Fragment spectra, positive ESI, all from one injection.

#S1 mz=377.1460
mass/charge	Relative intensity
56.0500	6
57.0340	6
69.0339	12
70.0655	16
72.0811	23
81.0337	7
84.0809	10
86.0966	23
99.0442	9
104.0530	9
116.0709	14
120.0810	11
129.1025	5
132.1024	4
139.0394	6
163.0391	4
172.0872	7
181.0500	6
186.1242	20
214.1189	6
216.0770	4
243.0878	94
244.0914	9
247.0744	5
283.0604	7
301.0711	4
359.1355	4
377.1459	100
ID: Likely Riboflavin, Cc1cc2nc3c(=O)[nH]c(=O)nc-3n(CC(O)C(O)C(O)CO)c2cc1C (C17H20N4O6, [M+H]+). Likely class: Pteridines and derivatives. RT = 146 s.
Structure candidates for C17H20N4O6 [M+H]+, most likely first: Riboflavin, Cc1cc2nc3c(=O)[nH]c(=O)nc-3n(CC(O)C(O)C(O)CO)c2cc1C, p=0.84; other, p=0.16
Fragment ions: 56.0500 C3H6N+; 57.0340 C3H5O+; 69.0339 C4H5O+; 70.0655 C4H8N+; 72.0811 C4H10N+; 81.0337 C5H5O+; 84.0809 C5H10N+; 86.0966 C5H12N+; 99.0442 C5H7O2+; 116.0709 C5H10NO2+; 120.0810 C8H10N+; 129.1025 C6H13N2O+; 132.1024 C6H14NO2+; 139.0394 C7H7O3+; 163.0391 C9H7O3+; 172.0872 C10H10N3+; 181.0500 C9H9O4+ (loss of C8H12N4O2); 186.1242 C8H16N3O2+ (loss of C9H5NO4); 214.1189 C9H16N3O3+ (loss of C8H5NO3); 216.0770 C11H10N3O2+ (loss of C6H11NO4); 243.0878 C12H11N4O2+ (*n1c2nc(=O)[nH]c(=O)c-2nc2cc(C)c(C)cc21); 359.1355 C17H19N4O5+ (loss of H2O); 377.1459 C17H21N4O6+ (precursor)

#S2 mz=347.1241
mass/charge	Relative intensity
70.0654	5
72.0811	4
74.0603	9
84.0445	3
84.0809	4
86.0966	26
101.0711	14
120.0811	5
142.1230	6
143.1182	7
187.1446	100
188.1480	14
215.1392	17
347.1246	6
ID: Tentative composition C17H19N2O6+. This scan alone may not settle the call. RT = 147 s

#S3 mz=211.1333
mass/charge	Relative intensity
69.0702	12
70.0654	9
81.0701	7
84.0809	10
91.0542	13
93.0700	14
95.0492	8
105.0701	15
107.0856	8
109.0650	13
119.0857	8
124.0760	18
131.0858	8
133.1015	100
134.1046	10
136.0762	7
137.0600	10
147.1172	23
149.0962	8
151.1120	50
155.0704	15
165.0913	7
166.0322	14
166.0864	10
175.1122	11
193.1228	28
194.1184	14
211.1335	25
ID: Neutral losses: H2O to 193.1228, C4H8 to 155.0704, C2H4O2 to 151.1120, CH2O2 + H2O to 147.1172. Low-mass fragments fit 155.0704 C8H11O3+, 151.1120 C10H15O+, 149.0962 C10H13O+, 147.1172 C11H15+, 137.0600 C8H9O2+, 136.0762 C8H10NO+, 133.1015 C10H13+, 119.0857 C9H11+, 109.0650 C7H9O+, 107.0856 C8H11+, 105.0701 C8H9+, 95.0492 C6H7O+, 93.0700 C7H9+, 91.0542 C7H7+, 81.0701 C6H9+, 69.0702 C5H9+. RT = 148 s

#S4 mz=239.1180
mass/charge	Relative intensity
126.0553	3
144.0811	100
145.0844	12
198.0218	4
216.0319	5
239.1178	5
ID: C15H15N2O+; most likely C15H14N2O as [M+H]+. No structure assigned. This scan alone may not settle the call. RT = 149 s.
Fragment ions: 144.0811 C10H10N+ (loss of C5H5NO); 239.1178 C15H15N2O+ (precursor)

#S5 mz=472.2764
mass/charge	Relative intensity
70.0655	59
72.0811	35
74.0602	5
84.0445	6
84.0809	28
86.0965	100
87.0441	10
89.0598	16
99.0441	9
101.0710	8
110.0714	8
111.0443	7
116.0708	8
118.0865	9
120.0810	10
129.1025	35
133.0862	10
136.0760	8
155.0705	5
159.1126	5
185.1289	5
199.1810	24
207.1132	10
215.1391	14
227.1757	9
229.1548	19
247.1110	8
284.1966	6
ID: C21H38N5O7+; most likely C21H37N5O7 as [M+H]+. No structure assigned. This scan alone may not settle the call. RT = 149 s.
Fragment ions: 70.0655 C4H8N+; 72.0811 C4H10N+; 74.0602 C3H8NO+; 84.0445 C4H6NO+; 84.0809 C5H10N+; 86.0965 C5H12N+; 87.0441 C4H7O2+; 89.0598 C4H9O2+; 99.0441 C5H7O2+; 101.0710 C4H9N2O+; 110.0714 C5H8N3+; 111.0443 C6H7O2+; 116.0708 C5H10NO2+; 118.0865 C5H12NO2+; 120.0810 C8H10N+; 129.1025 C6H13N2O+; 133.0862 C6H13O3+; 136.0760 C8H10NO+; 155.0705 C8H11O3+; 159.1126 C7H15N2O2+; 185.1289 C9H17N2O2+; 199.1810 C11H23N2O+; 207.1132 C11H15N2O2+; 215.1391 C10H19N2O3+; 227.1757 C12H23N2O2+; 229.1548 C11H21N2O3+; 284.1966 C14H26N3O3+ (loss of C7H12N2O4)

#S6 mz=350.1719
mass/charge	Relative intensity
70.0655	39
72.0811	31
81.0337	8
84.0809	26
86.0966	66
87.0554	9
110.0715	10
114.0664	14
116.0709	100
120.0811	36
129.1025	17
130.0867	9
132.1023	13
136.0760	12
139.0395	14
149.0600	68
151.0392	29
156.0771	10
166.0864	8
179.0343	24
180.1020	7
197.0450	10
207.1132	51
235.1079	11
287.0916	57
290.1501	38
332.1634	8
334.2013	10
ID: Tentative composition C17H24N3O5+. RT = 150 s.
Structure candidates for C17H23N3O5 [M+H]+, most likely first: Ser-Phe-Pro, NC(CO)C(=O)NC(Cc1ccccc1)C(=O)N1CCCC1C(=O)O, p=0.32; Ala-Tyr-Pro, CC(N)C(=O)NC(Cc1ccc(O)cc1)C(=O)N1CCCC1C(=O)O, p=0.05; Tyr-Ala-Pro, CC(NC(=O)C(N)Cc1ccc(O)cc1)C(=O)N1CCCC1C(=O)O, p=0.05; other, p=0.58
Fragment ions: 70.0655 C4H8N+; 72.0811 C4H10N+; 81.0337 C5H5O+; 84.0809 C5H10N+; 86.0966 C5H12N+; 87.0554 C3H7N2O+; 110.0715 C5H8N3+; 114.0664 C4H8N3O+; 116.0709 C5H10NO2+; 120.0811 C8H10N+; 129.1025 C6H13N2O+; 130.0867 C6H12NO2+; 132.1023 C6H14NO2+; 136.0760 C8H10NO+; 139.0395 C7H7O3+; 149.0600 C9H9O2+; 151.0392 C8H7O3+ (loss of C9H17N3O2); 156.0771 C6H10N3O2+ (loss of C11H14O3); 166.0864 C9H12NO2+ (loss of C8H12N2O3); 179.0343 C9H7O4+ (loss of C8H17N3O); 180.1020 C10H14NO2+ (loss of C7H10N2O3); 197.0450 C9H9O5+ (loss of C8H15N3); 207.1132 C11H15N2O2+ (loss of C6H9NO3); 235.1079 C12H15N2O3+ (loss of C5H9NO2); 290.1501 C15H20N3O3+ (loss of C2H4O2)

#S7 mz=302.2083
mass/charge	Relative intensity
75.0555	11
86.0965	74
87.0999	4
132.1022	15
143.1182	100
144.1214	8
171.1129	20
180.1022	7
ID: Tentatively Gly-Leu-Ile, CCC(C)C(NC(=O)C(CC(C)C)NC(=O)CN)C(=O)O or a related isomer (C14H27N3O4, [M+H]+). RT = 151 s.
Structure candidates for C14H27N3O4 [M+H]+, most likely first: Gly-Ile-Ile, CCC(C)C(NC(=O)C(NC(=O)CN)C(C)CC)C(=O)O, p=0.17; Gly-Leu-Ile, CCC(C)C(NC(=O)C(CC(C)C)NC(=O)CN)C(=O)O, p=0.05; Gly-Ile-Leu, CCC(C)C(NC(=O)CN)C(=O)NC(CC(C)C)C(=O)O, p=0.04; other, p=0.74
Fragment ions: 75.0555 C2H7N2O+; 86.0965 C5H12N+; 132.1022 C6H14NO2+ (loss of C8H14N2O2); 143.1182 C7H15N2O+ (loss of C7H13NO3); 171.1129 C8H15N2O2+ (loss of C6H13NO2)

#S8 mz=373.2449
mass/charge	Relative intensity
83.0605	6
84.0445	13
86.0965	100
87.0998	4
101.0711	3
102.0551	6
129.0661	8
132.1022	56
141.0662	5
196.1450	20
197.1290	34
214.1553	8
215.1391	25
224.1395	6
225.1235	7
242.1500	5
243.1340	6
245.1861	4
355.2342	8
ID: Tentatively Gln-Leu-Ile, CCC(C)C(NC(=O)C(CC(C)C)NC(=O)C(N)CCC(N)=O)C(=O)O or a related isomer (C17H32N4O5, [M+H]+). Likely class: Carboxylic acids and derivatives. RT = 152 s.
Fragment ions: 83.0605 C4H7N2+; 84.0445 C4H6NO+; 86.0965 C5H12N+; 102.0551 C4H8NO2+; 129.0661 C5H9N2O2+; 132.1022 C6H14NO2+; 141.0662 C6H9N2O2+; 196.1450 C10H18N3O+ (loss of C7H15NO4); 197.1290 C10H17N2O2+ (loss of C7H16N2O3); 214.1553 C10H20N3O2+ (loss of C7H13NO3); 215.1391 C10H19N2O3+ (loss of C7H14N2O2); 224.1395 C11H18N3O2+ (loss of C6H15NO3); 225.1235 C11H17N2O3+ (loss of C6H16N2O2); 242.1500 C11H20N3O3+ (loss of C6H13NO2); 243.1340 C11H19N2O4+ (loss of C6H14N2O); 245.1861 C12H25N2O3+ (loss of C5H8N2O2); 355.2342 C17H31N4O4+ (loss of H2O)

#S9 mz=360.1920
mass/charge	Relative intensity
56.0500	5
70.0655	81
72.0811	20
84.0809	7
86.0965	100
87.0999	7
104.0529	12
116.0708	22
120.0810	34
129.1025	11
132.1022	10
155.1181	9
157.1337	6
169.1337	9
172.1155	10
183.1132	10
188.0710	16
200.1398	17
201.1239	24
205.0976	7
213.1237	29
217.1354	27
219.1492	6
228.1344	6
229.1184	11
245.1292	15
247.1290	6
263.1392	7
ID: [M+H]+ of C19H25N3O4; probably Phe-Pro-Pro, NC(Cc1ccccc1)C(=O)N1CCCC1C(=O)N1CCCC1C(=O)O or a near isomer. Likely class: Polypeptides. RT = 152 s.
Structure candidates for C19H25N3O4 [M+H]+, most likely first: Phe-Pro-Pro, NC(Cc1ccccc1)C(=O)N1CCCC1C(=O)N1CCCC1C(=O)O, p=0.73; other, p=0.27
Fragment ions: 56.0500 C3H6N+; 70.0655 C4H8N+; 72.0811 C4H10N+; 84.0809 C5H10N+; 86.0965 C5H12N+; 116.0708 C5H10NO2+; 120.0810 C8H10N+; 129.1025 C6H13N2O+; 132.1022 C6H14NO2+; 155.1181 C8H15N2O+; 157.1337 C8H17N2O+; 169.1337 C9H17N2O+ (loss of C10H9NO3); 183.1132 C9H15N2O2+ (loss of C10H11NO2); 188.0710 C11H10NO2+ (loss of C8H16N2O2); 200.1398 C9H18N3O2+ (loss of C10H8O2); 201.1239 C9H17N2O3+ (loss of C10H9NO); 205.0976 C11H13N2O2+ (loss of C8H13NO2); 213.1237 C10H17N2O3+ (loss of C9H9NO); 219.1492 C13H19N2O+ (loss of C6H7NO3); 228.1344 C10H18N3O3+ (loss of C9H8O); 229.1184 C10H17N2O4+ (loss of C9H9N); 245.1292 C14H17N2O2+ (loss of C5H9NO2); 263.1392 C14H19N2O3+ (loss of C5H7NO)

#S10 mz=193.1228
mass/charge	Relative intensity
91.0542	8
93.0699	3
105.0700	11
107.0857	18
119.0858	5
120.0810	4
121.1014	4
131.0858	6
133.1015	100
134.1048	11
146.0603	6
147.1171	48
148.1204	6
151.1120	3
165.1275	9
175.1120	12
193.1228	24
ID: Likely Jasmonic acid, CCC=CCC1C(=O)CCC1CC(=O)O (C12H18O3, [M+H-H2O]+). RT = 152 s.
Structure candidates for C12H18O3 [M+H-H2O]+, most likely first: Jasmonic acid, CCC=CCC1C(=O)CCC1CC(=O)O, p=0.75; other, p=0.25
Fragment ions: 91.0542 C7H7+ (loss of C5H10O2); 105.0700 C8H9+ (loss of C4H8O2); 107.0857 C8H11+ (loss of C4H6O2); 119.0858 C9H11+ (loss of C3H6O2); 121.1014 C9H13+ (loss of C3H4O2); 131.0858 C10H11+ (loss of C2H6O2); 133.1015 C10H13+ (loss of C2H4O2); 147.1171 C11H15+ (loss of CH2O2); 165.1275 C11H17O+ (loss of CO); 175.1120 C12H15O+ (loss of H2O); 193.1228 C12H17O2+ (precursor)

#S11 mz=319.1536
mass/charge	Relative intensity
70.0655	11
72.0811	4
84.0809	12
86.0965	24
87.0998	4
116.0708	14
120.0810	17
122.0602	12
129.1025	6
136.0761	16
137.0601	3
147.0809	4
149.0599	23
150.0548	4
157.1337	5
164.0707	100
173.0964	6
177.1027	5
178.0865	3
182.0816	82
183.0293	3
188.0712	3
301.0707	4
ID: Low-mass fragments fit 136.0761 C8H10NO+, 129.1025 C6H13N2O+, 122.0602 C7H8NO+, 120.0810 C8H10N+, 116.0708 C5H10NO2+, 86.0965 C5H12N+, 84.0809 C5H10N+, 70.0655 C4H8N+. RT = 153 s

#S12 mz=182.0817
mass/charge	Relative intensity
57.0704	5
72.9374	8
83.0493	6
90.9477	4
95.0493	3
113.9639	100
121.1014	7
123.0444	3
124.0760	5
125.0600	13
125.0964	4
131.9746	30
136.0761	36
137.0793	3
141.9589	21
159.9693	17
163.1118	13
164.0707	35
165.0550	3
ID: Tentative composition C9H12NO3+. Much of the strong signal is not assigned to this ion. RT = 153 s

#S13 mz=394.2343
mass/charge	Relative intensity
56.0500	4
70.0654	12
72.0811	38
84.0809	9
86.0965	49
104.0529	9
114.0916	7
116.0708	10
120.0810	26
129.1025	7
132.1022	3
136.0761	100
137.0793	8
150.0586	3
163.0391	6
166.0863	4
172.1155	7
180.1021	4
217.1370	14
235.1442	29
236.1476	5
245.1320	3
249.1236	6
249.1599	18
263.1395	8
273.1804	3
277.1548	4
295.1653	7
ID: C20H32N3O5+; most likely C20H31N3O5 as [M+H]+. No structure assigned. RT = 153 s.
Structure candidates for C20H31N3O5 [M+H]+, most likely first: Tyr-Val-Leu, CC(C)CC(NC(=O)C(NC(=O)C(N)Cc1ccc(O)cc1)C(C)C)C(=O)O, p=0.07; Val-Tyr-Ile, CCC(C)C(NC(=O)C(Cc1ccc(O)cc1)NC(=O)C(N)C(C)C)C(=O)O, p=0.03; other, p=0.90
Fragment ions: 56.0500 C3H6N+; 70.0654 C4H8N+; 72.0811 C4H10N+; 84.0809 C5H10N+; 86.0965 C5H12N+; 114.0916 C6H12NO+; 116.0708 C5H10NO2+; 120.0810 C8H10N+; 129.1025 C6H13N2O+; 136.0761 C8H10NO+; 163.0391 C9H7O3+; 166.0863 C9H12NO2+; 235.1442 C13H19N2O2+ (loss of C7H13NO3); 249.1236 C13H17N2O3+ (loss of C7H15NO2); 249.1599 C14H21N2O2+ (loss of C6H11NO3); 263.1395 C14H19N2O3+ (loss of C6H13NO2); 277.1548 C15H21N2O3+ (loss of C5H11NO2); 295.1653 C15H23N2O4+ (loss of C5H9NO)

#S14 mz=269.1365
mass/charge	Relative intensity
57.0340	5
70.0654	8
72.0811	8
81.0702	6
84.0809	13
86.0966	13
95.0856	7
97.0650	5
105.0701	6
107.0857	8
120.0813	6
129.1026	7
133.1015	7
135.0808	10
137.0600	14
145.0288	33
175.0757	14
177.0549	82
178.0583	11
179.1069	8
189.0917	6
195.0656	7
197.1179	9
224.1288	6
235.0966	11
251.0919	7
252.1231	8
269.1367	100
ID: Low-mass fragments fit 133.1015 C10H13+, 129.1026 C6H13N2O+, 120.0813 C8H10N+, 107.0857 C8H11+, 105.0701 C8H9+, 97.0650 C6H9O+, 95.0856 C7H11+, 86.0966 C5H12N+, 84.0809 C5H10N+, 81.0702 C6H9+, 72.0811 C4H10N+, 70.0654 C4H8N+, 57.0340 C3H5O+. RT = 153 s

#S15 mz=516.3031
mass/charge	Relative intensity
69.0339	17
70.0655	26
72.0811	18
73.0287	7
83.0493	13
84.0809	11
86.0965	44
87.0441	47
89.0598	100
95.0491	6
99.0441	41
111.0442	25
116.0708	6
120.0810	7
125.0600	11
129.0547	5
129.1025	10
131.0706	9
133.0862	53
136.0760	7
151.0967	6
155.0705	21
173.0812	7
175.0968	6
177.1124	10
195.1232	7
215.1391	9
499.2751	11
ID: Tentative composition C22H46NO12+. RT = 154 s.
Fragment ions: 69.0339 C4H5O+; 73.0287 C3H5O2+; 83.0493 C5H7O+; 87.0441 C4H7O2+; 89.0598 C4H9O2+; 95.0491 C6H7O+; 99.0441 C5H7O2+; 111.0442 C6H7O2+; 125.0600 C7H9O2+; 129.0547 C6H9O3+; 131.0706 C6H11O3+; 133.0862 C6H13O3+; 151.0967 C6H15O4+; 155.0705 C8H11O3+; 173.0812 C8H13O4+; 175.0968 C8H15O4+; 177.1124 C8H17O4+; 195.1232 C8H19O5+; 499.2751 C22H43O12+ (loss of NH3)

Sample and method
Organism or sample type: Homo sapiens
MS platform: Q Exactive
Preparation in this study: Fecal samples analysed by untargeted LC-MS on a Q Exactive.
Material: feces
Clinical group: inflammatory bowel disease
Data set: IBD Stool Samples Metabolomics
